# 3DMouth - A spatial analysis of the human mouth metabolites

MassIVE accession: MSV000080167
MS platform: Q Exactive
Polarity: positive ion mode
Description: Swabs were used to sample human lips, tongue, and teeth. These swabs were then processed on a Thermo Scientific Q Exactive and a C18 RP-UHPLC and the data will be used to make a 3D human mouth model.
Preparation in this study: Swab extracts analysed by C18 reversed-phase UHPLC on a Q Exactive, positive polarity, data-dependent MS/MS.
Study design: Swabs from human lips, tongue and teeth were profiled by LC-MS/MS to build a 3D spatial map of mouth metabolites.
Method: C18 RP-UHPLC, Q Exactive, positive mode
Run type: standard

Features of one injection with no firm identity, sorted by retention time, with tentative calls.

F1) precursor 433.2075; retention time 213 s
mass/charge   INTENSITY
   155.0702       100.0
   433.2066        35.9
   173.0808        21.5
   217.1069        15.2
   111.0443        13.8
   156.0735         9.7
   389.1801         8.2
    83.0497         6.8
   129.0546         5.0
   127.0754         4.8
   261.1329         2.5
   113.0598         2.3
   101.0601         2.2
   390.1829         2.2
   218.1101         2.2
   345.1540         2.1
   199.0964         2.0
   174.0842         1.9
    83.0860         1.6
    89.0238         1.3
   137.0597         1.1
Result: [M+H]+ of C20H32O10; best candidate, uncertain: 1,4,7,14,17,20-hexaoxacyclohexacosane-8,13,21,26-tetrone, O=C1CCCCC(=O)OCCOCCOC(=O)CCCCC(=O)OCCOCCO1. Class: Carboxylic acids and derivatives. Confidence 0.67.
Possible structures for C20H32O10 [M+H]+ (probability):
1,4,7,14,17,20-hexaoxacyclohexacosane-8,13,21,26-tetrone, O=C1CCCCC(=O)OCCOCCOC(=O)CCCCC(=O)OCCOCCO1 (67%)
other (33%)
Peak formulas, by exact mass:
83.0497: C5H7O+
111.0443: C6H7O2+
127.0754: C7H11O2+
129.0546: C6H9O3+
155.0702: C8H11O3+
173.0808: C8H13O4+
217.1069: C10H17O5+
389.1801: C18H29O9+ (C2H4O lost)
433.2066: precursor

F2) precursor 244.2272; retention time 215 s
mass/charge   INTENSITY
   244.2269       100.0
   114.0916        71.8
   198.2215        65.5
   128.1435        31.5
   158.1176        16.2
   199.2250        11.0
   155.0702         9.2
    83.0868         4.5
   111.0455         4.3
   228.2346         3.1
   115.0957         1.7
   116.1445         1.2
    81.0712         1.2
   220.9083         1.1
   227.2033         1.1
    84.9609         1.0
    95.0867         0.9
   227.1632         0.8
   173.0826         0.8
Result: Likely formula C14H29NO2 ([M+H]+, ion C14H30NO2+). Class: Carboxylic acids and derivatives. A better scan would help confirm this. Confidence 0.89.
Peak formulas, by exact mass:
83.0868: C6H11+
114.0916: C6H12NO+
128.1435: C8H18N+
158.1176: C8H16NO2+ (C6H14 lost)
198.2215: C13H28N+ (CH2O2 lost)
244.2269: precursor

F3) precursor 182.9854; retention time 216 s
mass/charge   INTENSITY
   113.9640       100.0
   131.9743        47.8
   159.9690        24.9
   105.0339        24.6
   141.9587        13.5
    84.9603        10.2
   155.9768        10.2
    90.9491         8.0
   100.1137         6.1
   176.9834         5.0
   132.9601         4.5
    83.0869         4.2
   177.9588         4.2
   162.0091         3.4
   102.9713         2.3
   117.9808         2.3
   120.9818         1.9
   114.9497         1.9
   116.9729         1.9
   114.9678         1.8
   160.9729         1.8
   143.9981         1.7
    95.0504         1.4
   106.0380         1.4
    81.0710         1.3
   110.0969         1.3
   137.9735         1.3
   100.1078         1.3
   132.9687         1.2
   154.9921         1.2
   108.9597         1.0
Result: Likely inorganic or metal-containing ion. Confidence 0.80.

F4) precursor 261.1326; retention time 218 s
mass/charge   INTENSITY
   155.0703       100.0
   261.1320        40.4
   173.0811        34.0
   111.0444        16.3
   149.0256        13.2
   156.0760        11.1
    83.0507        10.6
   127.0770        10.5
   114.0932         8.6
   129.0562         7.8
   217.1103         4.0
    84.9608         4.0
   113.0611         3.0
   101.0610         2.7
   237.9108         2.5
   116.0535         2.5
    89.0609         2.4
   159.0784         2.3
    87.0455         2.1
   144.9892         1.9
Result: Reads as magnesium adduct ion (MgC12H19N3O2+). Confidence 0.65.

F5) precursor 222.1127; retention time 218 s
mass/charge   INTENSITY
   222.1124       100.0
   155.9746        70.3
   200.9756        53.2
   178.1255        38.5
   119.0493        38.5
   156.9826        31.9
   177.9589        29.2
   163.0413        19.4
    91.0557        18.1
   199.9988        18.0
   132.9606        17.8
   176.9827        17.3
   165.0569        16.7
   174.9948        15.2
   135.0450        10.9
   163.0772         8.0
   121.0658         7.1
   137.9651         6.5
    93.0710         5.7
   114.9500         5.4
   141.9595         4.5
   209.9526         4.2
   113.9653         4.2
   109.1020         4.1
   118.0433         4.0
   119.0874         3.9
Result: The ion is C12H16NO3+. Some main peaks are unassigned, so the spectrum may be mixed.

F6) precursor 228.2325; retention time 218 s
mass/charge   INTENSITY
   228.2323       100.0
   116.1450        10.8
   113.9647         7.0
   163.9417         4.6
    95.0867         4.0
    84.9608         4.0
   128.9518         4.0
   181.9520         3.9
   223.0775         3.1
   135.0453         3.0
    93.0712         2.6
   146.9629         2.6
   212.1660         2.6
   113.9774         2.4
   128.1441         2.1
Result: Likely formula C14H29NO ([M+H]+, ion C14H30NO+).

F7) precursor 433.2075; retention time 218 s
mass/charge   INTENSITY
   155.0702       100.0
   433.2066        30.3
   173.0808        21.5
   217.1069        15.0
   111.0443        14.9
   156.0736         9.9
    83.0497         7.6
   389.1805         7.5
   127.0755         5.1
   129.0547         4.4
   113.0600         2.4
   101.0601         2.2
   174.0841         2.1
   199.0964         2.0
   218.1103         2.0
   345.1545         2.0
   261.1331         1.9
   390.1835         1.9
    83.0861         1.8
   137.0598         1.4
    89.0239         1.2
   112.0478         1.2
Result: [M+H]+ of C20H32O10; best candidate, uncertain: 1,4,7,14,17,20-hexaoxacyclohexacosane-8,13,21,26-tetrone, O=C1CCCCC(=O)OCCOCCOC(=O)CCCCC(=O)OCCOCCO1. Class: Carboxylic acids and derivatives. Confidence 0.67.
Possible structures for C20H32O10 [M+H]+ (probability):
1,4,7,14,17,20-hexaoxacyclohexacosane-8,13,21,26-tetrone, O=C1CCCCC(=O)OCCOCCOC(=O)CCCCC(=O)OCCOCCO1 (67%)
other (33%)
Peak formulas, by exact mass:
83.0497: C5H7O+
111.0443: C6H7O2+
127.0755: C7H11O2+
129.0547: C6H9O3+
155.0702: C8H11O3+
173.0808: C8H13O4+
217.1069: C10H17O5+
389.1805: C18H29O9+ (C2H4O lost)
433.2066: precursor

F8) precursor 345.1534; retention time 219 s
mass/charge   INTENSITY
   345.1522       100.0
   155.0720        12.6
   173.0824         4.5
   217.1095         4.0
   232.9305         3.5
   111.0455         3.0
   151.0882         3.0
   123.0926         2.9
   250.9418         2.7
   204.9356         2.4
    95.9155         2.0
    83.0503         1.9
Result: [M+Na]+ of C14H26O8; best candidate, uncertain: bis[2-(2-hydroxyethoxy)ethyl] hexanedioate, O=C(CCCCC(=O)OCCOCCO)OCCOCCO. Class: Fatty Acyls. This ion alone may not settle the call. Confidence 0.69.
Peak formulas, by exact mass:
83.0503: C5H7O+
111.0455: C6H7O2+
155.0720: C8H11O3+
173.0824: C8H13O4+
217.1095: C10H17O5+
345.1522: precursor

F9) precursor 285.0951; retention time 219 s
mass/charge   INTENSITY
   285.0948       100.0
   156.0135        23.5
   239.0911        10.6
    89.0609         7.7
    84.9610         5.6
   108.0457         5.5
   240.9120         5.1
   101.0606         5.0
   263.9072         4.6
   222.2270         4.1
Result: Ion formula probably C11H18NaO7+. This ion alone may not settle the call.

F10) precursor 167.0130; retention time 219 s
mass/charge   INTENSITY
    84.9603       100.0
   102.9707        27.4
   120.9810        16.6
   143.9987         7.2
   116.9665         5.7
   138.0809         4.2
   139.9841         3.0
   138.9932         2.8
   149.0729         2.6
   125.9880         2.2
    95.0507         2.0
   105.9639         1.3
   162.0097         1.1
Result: Likely inorganic or metal-containing ion. Confidence 0.80.

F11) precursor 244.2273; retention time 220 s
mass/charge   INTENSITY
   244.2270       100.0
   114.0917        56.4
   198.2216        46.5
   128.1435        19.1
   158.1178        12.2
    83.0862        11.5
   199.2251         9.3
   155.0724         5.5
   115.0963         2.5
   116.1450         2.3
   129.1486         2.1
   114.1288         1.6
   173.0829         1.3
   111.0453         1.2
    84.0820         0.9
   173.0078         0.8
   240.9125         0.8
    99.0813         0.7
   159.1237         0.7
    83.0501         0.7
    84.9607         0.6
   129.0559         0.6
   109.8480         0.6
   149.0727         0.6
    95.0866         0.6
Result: Likely formula C14H29NO2 ([M+H]+, ion C14H30NO2+). Class: Carboxylic acids and derivatives. A better scan would help confirm this. Confidence 0.92.
Peak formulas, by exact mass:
83.0862: C6H11+
114.0917: C6H12NO+
116.1450: C7H18N+
128.1435: C8H18N+
158.1178: C8H16NO2+ (C6H14 lost)
198.2216: C13H28N+ (CH2O2 lost)
244.2270: precursor

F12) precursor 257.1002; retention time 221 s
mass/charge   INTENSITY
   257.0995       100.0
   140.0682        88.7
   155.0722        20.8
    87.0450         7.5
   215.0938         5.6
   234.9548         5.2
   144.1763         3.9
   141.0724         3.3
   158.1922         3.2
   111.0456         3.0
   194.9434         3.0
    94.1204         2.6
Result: The ion is C10H18NaO6+. This ion alone may not settle the call.

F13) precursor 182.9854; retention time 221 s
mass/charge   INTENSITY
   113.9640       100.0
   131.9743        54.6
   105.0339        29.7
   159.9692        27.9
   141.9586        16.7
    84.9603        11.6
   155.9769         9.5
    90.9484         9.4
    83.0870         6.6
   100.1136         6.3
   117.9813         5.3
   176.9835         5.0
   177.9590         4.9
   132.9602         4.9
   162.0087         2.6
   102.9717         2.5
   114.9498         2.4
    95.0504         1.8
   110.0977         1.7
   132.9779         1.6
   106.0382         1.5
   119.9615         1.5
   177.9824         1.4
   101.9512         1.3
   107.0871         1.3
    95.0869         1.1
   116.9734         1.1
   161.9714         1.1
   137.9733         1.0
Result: Likely inorganic or metal-containing ion. Confidence 0.80.

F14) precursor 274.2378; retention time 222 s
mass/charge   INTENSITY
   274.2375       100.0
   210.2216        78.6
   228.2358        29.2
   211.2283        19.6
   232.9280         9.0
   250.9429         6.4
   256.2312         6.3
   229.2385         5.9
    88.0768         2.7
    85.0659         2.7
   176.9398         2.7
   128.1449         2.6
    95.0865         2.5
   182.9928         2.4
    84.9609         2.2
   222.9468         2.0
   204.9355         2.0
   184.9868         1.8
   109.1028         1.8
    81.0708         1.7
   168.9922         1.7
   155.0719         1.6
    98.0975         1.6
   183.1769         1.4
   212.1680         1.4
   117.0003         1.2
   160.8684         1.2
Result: Likely formula C15H31NO3 ([M+H]+, ion C15H32NO3+). A better scan would help confirm this. Confidence 0.81.
Peak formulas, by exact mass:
210.2216: C14H28N+ (CH2O2 + H2O lost)
274.2375: precursor

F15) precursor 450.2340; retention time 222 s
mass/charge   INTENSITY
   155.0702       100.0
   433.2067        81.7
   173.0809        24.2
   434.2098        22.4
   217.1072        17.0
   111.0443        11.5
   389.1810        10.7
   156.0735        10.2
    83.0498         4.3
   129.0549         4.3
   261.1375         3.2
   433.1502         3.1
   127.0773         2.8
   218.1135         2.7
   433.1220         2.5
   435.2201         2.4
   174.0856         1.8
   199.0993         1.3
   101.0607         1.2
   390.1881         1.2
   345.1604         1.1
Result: Likely 1,4,7,14,17,20-hexaoxacyclohexacosane-8,13,21,26-tetrone, O=C1CCCCC(=O)OCCOCCOC(=O)CCCCC(=O)OCCOCCO1 (C20H32O10, [M+NH4]+). Class: Carboxylic acids and derivatives. Confidence 0.74.
Possible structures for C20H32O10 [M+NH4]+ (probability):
1,4,7,14,17,20-hexaoxacyclohexacosane-8,13,21,26-tetrone, O=C1CCCCC(=O)OCCOCCOC(=O)CCCCC(=O)OCCOCCO1 (74%)
other (26%)
Peak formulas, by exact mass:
83.0498: C5H7O+
111.0443: C6H7O2+
129.0549: C6H9O3+
155.0702: C8H11O3+
173.0809: C8H13O4+
217.1072: C10H17O5+
389.1810: C18H29O9+ (C2H7NO lost)
433.2067: C20H33O10+ (NH3 lost)
